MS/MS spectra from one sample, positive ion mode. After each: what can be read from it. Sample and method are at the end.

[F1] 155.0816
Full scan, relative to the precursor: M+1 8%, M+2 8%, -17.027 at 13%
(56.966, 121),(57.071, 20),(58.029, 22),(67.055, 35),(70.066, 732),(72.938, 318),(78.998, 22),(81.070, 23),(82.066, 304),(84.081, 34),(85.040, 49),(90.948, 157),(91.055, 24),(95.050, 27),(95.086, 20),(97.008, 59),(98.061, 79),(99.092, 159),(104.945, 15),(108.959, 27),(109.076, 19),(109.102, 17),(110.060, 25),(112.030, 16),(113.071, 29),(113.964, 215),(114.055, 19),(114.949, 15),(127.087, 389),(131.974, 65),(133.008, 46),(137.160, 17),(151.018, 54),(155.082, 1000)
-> Neutral losses: CO to 127.087. [M+H]+ of C7H10N2O2; probably Cyclo-prolylglycine, O=C1NCC(=O)N2CCCC12 or a near isomer. (p = 0.75). RT 3.3 min. CE 55.
Possible structures for C7H10N2O2 [M+H]+ (probability): Cyclo-prolylglycine, O=C1NCC(=O)N2CCCC12, p=0.75; none of these, p=0.25

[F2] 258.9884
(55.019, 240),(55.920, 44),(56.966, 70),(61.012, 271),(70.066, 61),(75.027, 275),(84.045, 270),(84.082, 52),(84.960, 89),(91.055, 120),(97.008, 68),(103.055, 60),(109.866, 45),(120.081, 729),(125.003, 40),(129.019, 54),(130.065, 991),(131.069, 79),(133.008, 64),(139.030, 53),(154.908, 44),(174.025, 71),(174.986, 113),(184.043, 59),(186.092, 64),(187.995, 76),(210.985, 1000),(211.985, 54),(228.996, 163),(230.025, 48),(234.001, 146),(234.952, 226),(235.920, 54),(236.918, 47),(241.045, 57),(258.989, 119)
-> Neutral losses: CH4S to 210.985. RT 3.3 min. CE 55.

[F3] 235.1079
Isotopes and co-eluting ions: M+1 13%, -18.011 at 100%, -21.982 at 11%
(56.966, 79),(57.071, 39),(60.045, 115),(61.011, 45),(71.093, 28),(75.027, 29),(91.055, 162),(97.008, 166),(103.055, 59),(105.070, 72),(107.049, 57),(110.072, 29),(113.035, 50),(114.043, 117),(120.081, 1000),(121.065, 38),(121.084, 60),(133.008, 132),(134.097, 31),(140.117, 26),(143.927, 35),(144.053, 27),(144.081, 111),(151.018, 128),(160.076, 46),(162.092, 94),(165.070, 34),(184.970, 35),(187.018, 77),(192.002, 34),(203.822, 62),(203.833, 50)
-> Tentatively CYCLO(-PHE-SER), O=C1NC(Cc2ccccc2)C(=O)NC1CO or a related isomer (C12H14N2O3, [M+H]+). Likely class: Carboxylic acids and derivatives. (p = 0.51). RT 3.3 min. CE 55.
Possible structures for C12H14N2O3 [M+H]+ (probability): CYCLO(-PHE-SER), O=C1NC(Cc2ccccc2)C(=O)NC1CO, p=0.51; none of these, p=0.49

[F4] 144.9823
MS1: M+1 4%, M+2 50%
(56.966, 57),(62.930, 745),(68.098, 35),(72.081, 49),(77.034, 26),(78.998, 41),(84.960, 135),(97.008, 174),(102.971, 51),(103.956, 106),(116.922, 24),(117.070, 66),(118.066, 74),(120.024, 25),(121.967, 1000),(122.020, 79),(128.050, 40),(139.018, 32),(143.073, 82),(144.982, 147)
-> Likely inorganic or metal-containing ion. (p = 0.80). RT 3.3 min. CE 55.

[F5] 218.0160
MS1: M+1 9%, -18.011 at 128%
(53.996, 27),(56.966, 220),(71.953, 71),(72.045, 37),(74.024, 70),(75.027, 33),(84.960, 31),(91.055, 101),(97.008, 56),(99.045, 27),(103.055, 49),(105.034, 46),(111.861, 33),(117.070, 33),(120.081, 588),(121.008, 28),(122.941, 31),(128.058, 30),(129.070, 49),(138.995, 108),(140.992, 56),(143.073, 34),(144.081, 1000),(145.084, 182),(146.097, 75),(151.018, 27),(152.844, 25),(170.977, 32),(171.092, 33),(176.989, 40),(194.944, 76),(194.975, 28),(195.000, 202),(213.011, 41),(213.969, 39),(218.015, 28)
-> No annotation. RT 3.3 min. CE 55.

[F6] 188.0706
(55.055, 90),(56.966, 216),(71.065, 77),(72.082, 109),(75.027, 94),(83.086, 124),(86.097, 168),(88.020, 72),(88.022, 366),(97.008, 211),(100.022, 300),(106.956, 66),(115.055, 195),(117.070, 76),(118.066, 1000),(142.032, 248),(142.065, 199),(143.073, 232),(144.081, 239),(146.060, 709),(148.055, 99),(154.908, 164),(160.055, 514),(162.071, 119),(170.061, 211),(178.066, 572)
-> Neutral losses: C2H2O to 146.060. Ion formula C11H10NO2+; adduct and structure open. Much of the strong signal is not assigned to this ion. The spectrum may be mixed. RT 3.3 min. CE 55.

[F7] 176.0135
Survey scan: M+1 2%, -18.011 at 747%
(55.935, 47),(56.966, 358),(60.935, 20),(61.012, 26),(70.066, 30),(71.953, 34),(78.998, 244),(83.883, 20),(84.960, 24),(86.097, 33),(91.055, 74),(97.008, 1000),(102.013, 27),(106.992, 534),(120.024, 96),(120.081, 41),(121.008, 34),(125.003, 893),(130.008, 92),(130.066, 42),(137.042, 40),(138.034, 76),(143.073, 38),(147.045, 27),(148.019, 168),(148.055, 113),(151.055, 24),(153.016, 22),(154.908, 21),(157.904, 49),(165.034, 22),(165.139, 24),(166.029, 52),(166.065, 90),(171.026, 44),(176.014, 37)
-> Neutral losses: CO to 148.019. RT 3.3 min. CE 55.

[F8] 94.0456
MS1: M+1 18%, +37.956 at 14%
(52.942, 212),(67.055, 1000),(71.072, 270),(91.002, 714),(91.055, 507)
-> Unknown. RT 3.3 min. CE 55.

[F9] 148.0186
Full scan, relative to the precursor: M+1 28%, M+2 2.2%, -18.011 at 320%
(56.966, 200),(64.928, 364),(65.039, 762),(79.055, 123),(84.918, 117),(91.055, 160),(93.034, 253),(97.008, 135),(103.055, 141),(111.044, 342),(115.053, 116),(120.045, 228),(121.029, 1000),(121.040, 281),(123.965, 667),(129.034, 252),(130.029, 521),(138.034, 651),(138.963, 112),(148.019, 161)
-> Not annotated. RT 3.4 min. CE 55.

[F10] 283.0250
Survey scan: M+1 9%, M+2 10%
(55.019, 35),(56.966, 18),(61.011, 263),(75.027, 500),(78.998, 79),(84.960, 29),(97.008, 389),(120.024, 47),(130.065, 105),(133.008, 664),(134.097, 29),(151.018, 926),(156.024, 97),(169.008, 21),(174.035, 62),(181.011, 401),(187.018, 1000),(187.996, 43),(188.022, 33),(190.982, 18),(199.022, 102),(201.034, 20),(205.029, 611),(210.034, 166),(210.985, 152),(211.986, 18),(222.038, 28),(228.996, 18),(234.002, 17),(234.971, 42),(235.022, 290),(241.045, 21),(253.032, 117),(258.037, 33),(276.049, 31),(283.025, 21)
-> Neutral losses: CH4S to 235.022. RT 3.4 min. CE 55.

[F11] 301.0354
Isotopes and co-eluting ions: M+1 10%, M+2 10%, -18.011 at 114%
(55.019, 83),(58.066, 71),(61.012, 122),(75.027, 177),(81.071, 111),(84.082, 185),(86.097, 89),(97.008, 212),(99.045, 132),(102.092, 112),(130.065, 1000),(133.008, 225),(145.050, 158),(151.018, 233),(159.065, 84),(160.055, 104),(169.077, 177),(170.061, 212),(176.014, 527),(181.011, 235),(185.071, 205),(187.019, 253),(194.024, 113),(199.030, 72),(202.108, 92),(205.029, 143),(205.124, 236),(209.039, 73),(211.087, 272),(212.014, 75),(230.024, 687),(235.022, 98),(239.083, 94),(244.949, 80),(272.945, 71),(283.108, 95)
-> By mass alone: 99.045 C5H7O2+, 86.097 C5H12N+, 84.082 C5H10N+, 81.071 C6H9+. Often a marker: 84.082 (lysine or pipecolate immonium); isomers are possible. RT 3.4 min. CE 55.

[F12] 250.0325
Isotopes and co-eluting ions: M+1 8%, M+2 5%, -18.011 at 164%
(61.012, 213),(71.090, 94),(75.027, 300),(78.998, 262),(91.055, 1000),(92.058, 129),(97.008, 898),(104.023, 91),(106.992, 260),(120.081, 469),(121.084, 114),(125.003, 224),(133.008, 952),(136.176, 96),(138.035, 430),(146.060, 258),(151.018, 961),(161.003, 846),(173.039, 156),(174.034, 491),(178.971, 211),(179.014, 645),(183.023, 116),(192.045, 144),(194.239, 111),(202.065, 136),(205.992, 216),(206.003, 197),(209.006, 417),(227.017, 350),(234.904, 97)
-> Likely inorganic or metal-containing ion. This scan alone may not settle the call. (p = 0.78). RT 3.4 min. CE 55.

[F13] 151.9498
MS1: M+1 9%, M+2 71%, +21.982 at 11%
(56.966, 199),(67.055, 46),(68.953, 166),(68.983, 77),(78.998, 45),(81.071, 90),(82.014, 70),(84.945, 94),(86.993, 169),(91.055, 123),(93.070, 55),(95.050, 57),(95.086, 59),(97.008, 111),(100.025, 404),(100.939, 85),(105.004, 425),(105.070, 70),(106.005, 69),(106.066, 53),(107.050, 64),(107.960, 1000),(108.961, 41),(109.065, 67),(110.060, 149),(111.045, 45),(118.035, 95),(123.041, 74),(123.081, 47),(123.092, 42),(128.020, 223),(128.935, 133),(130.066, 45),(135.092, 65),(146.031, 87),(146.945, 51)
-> Neutral losses: CO2 to 107.960. RT 3.4 min. CE 55.

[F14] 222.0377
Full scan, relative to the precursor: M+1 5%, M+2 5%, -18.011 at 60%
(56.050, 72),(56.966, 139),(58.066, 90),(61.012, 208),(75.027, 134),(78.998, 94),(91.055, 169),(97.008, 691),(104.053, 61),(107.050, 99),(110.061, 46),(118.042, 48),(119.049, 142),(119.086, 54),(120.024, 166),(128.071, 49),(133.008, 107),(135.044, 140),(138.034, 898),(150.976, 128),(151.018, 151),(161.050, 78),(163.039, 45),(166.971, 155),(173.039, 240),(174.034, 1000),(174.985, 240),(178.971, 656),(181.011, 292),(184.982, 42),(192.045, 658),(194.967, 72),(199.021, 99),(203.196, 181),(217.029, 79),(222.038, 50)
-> Neutral losses: CH4S to 174.034. RT 3.4 min. CE 55.

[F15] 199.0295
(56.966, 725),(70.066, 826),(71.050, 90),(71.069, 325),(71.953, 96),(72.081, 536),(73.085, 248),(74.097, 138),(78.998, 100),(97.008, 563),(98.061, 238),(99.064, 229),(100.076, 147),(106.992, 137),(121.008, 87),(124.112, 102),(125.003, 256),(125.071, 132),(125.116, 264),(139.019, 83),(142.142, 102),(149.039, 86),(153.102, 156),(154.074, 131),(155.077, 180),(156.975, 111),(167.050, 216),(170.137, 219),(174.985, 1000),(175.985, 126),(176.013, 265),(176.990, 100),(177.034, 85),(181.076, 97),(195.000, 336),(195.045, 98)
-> Unassigned. The spectrum may be mixed. RT 3.4 min. CE 55.

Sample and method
Sample origin: Bacteroides thetaiotaomicron
Instrument: Thermo Q-Exactive HF
Time: 24 h
Treatment: 13C-labelled inulin tracer
Strain: ATCC 29148
Material: microbial cells
Method: Fmoc-derivatization-LC-HRMS
Sample: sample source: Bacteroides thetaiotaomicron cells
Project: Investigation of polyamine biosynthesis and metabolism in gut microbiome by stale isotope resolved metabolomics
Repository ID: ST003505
